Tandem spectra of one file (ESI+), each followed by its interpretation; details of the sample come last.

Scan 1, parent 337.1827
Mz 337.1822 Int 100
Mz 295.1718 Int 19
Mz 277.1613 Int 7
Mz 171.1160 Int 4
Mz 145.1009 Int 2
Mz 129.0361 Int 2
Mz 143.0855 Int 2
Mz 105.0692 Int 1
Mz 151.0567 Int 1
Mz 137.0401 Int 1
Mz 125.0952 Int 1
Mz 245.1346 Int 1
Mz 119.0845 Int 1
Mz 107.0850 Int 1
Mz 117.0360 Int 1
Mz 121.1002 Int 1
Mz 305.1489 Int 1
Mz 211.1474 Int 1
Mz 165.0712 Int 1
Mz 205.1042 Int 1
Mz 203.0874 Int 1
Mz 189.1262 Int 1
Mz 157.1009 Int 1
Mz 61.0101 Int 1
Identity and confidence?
Tentative composition C19H29O3S+. Confidence 0.82. Eluted at 5.2 min.
Fragment ions: 337.1822 C19H29O3S+ (precursor) | 295.1718 C17H27O2S+ | 277.1613 C17H25OS+ | 245.1346 C16H21S+ | 171.1160 C13H15+ | 151.0567 C9H11S+ | 145.1009 C11H13+ | 143.0855 C11H11+ | 129.0361 C6H9OS+ | 125.0952 C8H13O+ | 119.0845 C9H11+ | 107.0850 C8H11+ | 105.0692 C8H9+

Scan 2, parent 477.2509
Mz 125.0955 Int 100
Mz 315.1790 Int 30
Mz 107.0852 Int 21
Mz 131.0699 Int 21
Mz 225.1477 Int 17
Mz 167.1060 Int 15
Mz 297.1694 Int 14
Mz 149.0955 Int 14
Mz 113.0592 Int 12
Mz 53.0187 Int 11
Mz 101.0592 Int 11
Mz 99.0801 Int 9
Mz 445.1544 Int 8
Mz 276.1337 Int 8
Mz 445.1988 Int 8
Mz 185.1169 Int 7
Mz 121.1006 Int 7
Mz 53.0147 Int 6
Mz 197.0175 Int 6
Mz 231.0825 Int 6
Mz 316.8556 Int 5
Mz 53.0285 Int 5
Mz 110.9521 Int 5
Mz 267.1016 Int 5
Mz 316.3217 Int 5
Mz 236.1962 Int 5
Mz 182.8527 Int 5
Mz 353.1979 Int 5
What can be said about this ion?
Fragments with one fitting formula: 167.1060 C10H15O2+, 149.0955 C10H13O+, 131.0699 C6H11O3+, 125.0955 C8H13O+, 121.1006 C9H13+, 113.0592 C6H9O2+, 107.0852 C8H11+, 101.0592 C5H9O2+, 99.0801 C6H11O+. Eluted at 5.4 min.

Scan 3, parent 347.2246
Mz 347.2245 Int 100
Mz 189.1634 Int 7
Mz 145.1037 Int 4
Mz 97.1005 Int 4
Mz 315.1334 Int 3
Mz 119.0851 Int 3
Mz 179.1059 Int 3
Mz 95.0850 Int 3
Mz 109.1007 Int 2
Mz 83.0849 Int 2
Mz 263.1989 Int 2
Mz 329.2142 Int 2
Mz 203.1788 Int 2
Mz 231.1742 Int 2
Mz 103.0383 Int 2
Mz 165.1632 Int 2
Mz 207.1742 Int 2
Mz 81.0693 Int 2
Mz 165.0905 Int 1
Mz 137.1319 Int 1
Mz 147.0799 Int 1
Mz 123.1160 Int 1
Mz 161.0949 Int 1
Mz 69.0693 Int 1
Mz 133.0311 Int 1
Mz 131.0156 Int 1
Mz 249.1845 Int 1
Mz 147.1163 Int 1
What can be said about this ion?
Neutral losses: H2O to 329.2142. Tentative formulas, best first: C18H35O4S+ (score 0.88, explains 81%). If right, neutral C18H34O4S, [M+H]+. Under C18H35O4S+: fragments: 263.1989 C17H27O2+, 249.1845 C16H25O2+, 231.1742 C16H23O+, 207.1742 C14H23O+, 203.1788 C15H23+, 189.1634 C14H21+, 179.1059 C11H15O2+, 165.1632 C12H21+, 165.0905 C10H13O2+, 161.0949 C11H13O+, 147.1163 C11H15+, 147.0799 C10H11O+, 145.1037 C8H17S+, 137.1319 C10H17+, 133.0311 C5H9O2S+, 131.0156 C5H7O2S+, 123.1160 C9H15+, 119.0851 C9H11+, 109.1007 C8H13+, 103.0383 C4H7O3+, 97.1005 C7H13+, 95.0850 C7H11+, 83.0849 C6H11+, 81.0693 C6H9+, 69.0693 C5H9+. Eluted at 5.6 min.

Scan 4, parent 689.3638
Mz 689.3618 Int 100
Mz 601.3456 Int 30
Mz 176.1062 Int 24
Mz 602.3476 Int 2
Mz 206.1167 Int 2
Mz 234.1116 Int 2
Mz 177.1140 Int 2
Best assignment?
Tentative formulas, best first: C36H53N2O11+ (score 0.28, explains 81%). Eluted at 5.7 min.

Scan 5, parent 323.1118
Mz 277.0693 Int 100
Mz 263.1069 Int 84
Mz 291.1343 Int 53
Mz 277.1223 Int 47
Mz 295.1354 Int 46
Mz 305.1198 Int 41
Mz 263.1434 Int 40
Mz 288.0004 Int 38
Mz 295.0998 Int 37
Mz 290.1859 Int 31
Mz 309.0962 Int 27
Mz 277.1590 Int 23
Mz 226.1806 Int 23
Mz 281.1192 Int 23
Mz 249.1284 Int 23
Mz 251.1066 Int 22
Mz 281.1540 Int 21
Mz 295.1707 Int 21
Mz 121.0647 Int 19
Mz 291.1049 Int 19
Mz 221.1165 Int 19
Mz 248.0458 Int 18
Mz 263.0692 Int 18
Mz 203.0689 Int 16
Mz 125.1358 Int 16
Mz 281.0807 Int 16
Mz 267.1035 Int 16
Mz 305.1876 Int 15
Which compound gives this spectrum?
Neutral losses: C2H6O to 277.0693. Fragments with one fitting formula: 121.0647 C8H9O+. Eluted at 5.7 min.

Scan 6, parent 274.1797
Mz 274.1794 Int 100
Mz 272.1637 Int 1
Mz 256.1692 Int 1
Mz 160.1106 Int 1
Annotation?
Composition C17H24NO2+; not identified further. Confidence 0.98. Eluted at 5.2 min.
Structure candidates for C17H24NO2 [M]+, most likely first: 6-(2,3,3-trimethylindol-1-ium-1-yl)hexanoic acid, CC1=[N+](CCCCCC(=O)O)c2ccccc2C1(C)C 0.30 | none of these 0.70
Fragment ions: 274.1794 C17H24NO2+ (precursor) | 256.1692 C17H22NO+ | 160.1106 C11H14N+

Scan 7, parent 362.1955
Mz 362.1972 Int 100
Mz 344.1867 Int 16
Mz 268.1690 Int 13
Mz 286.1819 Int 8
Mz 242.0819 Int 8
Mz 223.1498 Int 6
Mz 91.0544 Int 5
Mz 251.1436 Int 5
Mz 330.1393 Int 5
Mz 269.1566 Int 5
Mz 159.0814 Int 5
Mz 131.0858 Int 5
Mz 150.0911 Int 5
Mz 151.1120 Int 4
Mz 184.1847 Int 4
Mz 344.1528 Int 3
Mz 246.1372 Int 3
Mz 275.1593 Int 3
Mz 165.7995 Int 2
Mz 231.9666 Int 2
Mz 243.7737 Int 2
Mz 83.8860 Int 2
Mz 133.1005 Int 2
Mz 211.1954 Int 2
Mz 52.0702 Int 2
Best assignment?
Tentative composition C20H28NO5+. A better scan would help confirm this. Eluted at 5.3 min.

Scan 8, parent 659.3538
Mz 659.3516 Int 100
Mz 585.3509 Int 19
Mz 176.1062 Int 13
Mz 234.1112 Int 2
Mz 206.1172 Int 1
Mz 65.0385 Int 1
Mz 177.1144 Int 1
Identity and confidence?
Neutral losses: C2H2O3 to 585.3509. Fragments with one fitting formula: 65.0385 C5H5+. Tentative formulas, best first: C35H51N2O10+ (score 0.14, explains 100%). Eluted at 5.4 min.

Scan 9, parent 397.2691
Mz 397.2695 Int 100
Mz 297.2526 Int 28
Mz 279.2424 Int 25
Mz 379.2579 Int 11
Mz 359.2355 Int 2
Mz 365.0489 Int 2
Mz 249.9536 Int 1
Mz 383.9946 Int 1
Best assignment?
Tentative composition C21H37N2O5+. Confidence 0.57. Eluted at 5.4 min.
Fragment ions: 397.2695 C21H37N2O5+ (precursor) | 379.2579 C21H35N2O4+ | 297.2526 C17H33N2O2+ | 279.2424 C17H31N2O+

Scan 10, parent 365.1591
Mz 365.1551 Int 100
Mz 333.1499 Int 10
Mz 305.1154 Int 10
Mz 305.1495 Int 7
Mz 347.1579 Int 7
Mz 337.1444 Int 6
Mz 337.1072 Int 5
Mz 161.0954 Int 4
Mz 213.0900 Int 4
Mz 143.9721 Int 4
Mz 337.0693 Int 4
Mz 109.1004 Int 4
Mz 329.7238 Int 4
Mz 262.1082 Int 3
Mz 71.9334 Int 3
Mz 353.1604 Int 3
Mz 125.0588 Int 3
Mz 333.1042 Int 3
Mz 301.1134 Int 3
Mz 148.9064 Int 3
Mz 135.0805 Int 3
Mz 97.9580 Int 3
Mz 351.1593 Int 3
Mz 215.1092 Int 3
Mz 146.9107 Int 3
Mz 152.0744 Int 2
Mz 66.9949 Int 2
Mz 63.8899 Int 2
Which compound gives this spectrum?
Fragments with one fitting formula: 125.0588 C7H9O2+, 109.1004 C8H13+. Eluted at 5.8 min.

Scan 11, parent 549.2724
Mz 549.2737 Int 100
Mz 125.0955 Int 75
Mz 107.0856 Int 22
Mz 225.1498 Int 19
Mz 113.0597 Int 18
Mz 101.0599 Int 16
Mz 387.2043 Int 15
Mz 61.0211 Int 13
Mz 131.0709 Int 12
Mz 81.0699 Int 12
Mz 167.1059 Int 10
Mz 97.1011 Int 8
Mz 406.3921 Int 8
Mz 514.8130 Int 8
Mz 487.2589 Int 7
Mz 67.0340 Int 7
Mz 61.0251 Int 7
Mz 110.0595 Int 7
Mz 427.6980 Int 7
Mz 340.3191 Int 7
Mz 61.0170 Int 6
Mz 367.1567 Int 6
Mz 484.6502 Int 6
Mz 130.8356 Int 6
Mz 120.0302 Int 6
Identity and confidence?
Fragments with one fitting formula: 167.1059 C10H15O2+, 125.0955 C8H13O+, 113.0597 C6H9O2+, 110.0595 C6H8NO+, 97.1011 C7H13+, 81.0699 C6H9+. Eluted at 5.7 min.

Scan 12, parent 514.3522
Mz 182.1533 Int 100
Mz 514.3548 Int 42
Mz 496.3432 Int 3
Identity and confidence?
Tentative composition C31H48NO5+. A better scan would help confirm this. Confidence 0.70. Eluted at 5.2 min.
Fragment ions: 514.3548 C31H48NO5+ (precursor) | 182.1533 C11H20NO+

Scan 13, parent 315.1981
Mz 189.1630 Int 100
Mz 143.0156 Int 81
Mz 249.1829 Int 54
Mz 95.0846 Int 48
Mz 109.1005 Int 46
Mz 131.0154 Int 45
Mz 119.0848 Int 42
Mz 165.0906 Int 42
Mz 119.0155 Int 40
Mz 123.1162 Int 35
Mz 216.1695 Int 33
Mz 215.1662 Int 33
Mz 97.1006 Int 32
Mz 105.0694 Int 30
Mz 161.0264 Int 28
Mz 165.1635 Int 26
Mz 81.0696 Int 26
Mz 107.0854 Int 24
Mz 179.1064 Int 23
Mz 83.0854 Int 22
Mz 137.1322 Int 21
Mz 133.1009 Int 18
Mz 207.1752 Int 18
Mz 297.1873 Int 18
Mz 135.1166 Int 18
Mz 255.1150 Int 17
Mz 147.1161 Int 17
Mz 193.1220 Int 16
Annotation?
Neutral losses: H2O to 297.1873. Fragments with one fitting formula: 165.1635 C12H21+, 137.1322 C10H17+, 135.1166 C10H15+, 123.1162 C9H15+, 109.1005 C8H13+, 107.0854 C8H11+, 105.0694 C8H9+, 97.1006 C7H13+, 83.0854 C6H11+, 81.0696 C6H9+. Eluted at 5.4 min.

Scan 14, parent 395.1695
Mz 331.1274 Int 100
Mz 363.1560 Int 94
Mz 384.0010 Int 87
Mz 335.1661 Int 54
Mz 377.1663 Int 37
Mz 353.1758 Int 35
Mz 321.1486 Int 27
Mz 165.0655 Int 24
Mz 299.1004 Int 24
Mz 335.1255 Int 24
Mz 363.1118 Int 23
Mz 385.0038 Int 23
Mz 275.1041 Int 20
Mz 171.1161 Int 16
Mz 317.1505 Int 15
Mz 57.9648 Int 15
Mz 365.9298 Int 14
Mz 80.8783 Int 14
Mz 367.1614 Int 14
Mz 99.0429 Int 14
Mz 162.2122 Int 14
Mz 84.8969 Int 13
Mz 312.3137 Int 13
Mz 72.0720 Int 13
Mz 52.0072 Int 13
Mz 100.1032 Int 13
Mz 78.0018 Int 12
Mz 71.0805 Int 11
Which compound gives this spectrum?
Tentative composition C20H27O8+. This spectrum alone may not be enough to confirm it. Eluted at 5.5 min.

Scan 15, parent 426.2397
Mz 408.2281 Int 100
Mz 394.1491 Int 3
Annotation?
Tentatively CC(=CCC1CCCC2(CCCC2C(C)C=CC(O)C=C(Cl)CCO)N1)C(=O)O (C23H36ClNO4, [M+H]+). A better scan would help confirm this. Confidence 0.65. Eluted at 5.5 min.
Structure candidates for C23H36ClNO4 [M+H]+, most likely first: CC(=CCC1CCCC2(CCCC2C(C)C=CC(O)C=C(Cl)CCO)N1)C(=O)O 0.65 | none of these 0.35
Fragment ions: 408.2281 C23H35ClNO3+

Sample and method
Source given for the study: environmental samples
MS platform: LTQ Orbitrap Elite
Method: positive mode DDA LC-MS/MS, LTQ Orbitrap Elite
Setting: coastal pier, diel sampling
Material: seawater dissolved organic matter
Extract: PPL solid-phase extraction
Study: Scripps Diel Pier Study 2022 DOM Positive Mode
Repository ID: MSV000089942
